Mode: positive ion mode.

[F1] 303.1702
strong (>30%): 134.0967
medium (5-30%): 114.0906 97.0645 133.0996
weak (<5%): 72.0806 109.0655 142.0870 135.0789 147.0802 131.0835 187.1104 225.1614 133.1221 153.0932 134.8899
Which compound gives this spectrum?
Best ion formula, uncertain: C17H23N2O3+. Estimated probability 0.83. Eluted at 7.9 min.
Peak formulas, by exact mass: 72.0806: C4H10N+; 97.0645: C6H9O+; 114.0906: C6H12NO+; 134.0967: C9H12N+

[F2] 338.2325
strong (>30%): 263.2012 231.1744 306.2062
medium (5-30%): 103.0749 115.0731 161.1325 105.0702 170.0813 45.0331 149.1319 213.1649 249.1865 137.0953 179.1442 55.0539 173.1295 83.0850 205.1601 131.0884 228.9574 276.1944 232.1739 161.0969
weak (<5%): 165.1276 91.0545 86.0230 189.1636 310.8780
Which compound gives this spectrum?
Tentatively Restricticin, CCCC=CC=CC=C(C)C1OCC(C)C(OC)C1OC(=O)CN (C19H31NO4, [M+H]+). Estimated probability 0.58. Eluted at 7.9 min.
Peak formulas, by exact mass: 45.0331: C2H5O+; 55.0539: C4H7+; 83.0850: C6H11+; 86.0230: C3H4NO2+; 91.0545: C7H7+; 103.0749: C5H11O2+; 105.0702: C8H9+; 137.0953: C9H13O+; 149.1319: C11H17+; 161.1325: C12H17+; 165.1276: C11H17O+; 170.0813: C8H12NO3+; 189.1636: C14H21+; 231.1744: C16H23O+; 263.2012: C17H27O2+ (C2H5NO2 lost); 276.1944: C17H26NO2+ (C2H6O2 lost); 306.2062: C18H28NO3+ (CH4O lost)
Structure candidates for C19H31NO4 [M+H]+, most likely first: Restricticin, CCCC=CC=CC=C(C)C1OCC(C)C(OC)C1OC(=O)CN (58%); CCCC=CC=CC=C(C)C1OCC(C)C(OC)C1NCC(=O)O (9%); something else (33%)

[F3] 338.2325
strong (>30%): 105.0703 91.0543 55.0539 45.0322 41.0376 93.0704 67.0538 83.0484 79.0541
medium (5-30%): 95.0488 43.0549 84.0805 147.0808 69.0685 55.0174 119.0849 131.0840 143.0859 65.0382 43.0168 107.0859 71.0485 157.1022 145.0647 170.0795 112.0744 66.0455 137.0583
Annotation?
Ion C19H32NO4+, likely [M+H]+ of C19H31NO4; structure open. Estimated probability 0.78. Eluted at 7.9 min.
Peak formulas, by exact mass: 41.0376: C3H5+; 43.0168: C2H3O+; 43.0549: C3H7+; 55.0174: C3H3O+; 55.0539: C4H7+; 65.0382: C5H5+; 67.0538: C5H7+; 71.0485: C4H7O+; 79.0541: C6H7+; 83.0484: C5H7O+; 84.0805: C5H10N+; 91.0543: C7H7+; 93.0704: C7H9+; 95.0488: C6H7O+; 105.0703: C8H9+; 107.0859: C8H11+; 112.0744: C6H10NO+; 119.0849: C9H11+; 143.0859: C11H11+; 145.0647: C10H9O+; 147.0808: C10H11O+
Structure candidates for C19H31NO4 [M+H]+, most likely first: Restricticin, CCCC=CC=CC=C(C)C1OCC(C)C(OC)C1OC(=O)CN (11%); something else (89%)

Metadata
Sample origin: Aspergillus section Flavi
MS platform: Agilent Quadrupole Time-of-Flight LC/MS
Preparation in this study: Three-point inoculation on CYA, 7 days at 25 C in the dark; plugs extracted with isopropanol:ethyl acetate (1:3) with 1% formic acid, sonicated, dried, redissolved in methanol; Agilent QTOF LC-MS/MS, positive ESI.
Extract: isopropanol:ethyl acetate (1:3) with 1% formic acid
Time: 7 days
Material: agar culture plugs
Medium: Czapek yeast agar (CYA)
Title: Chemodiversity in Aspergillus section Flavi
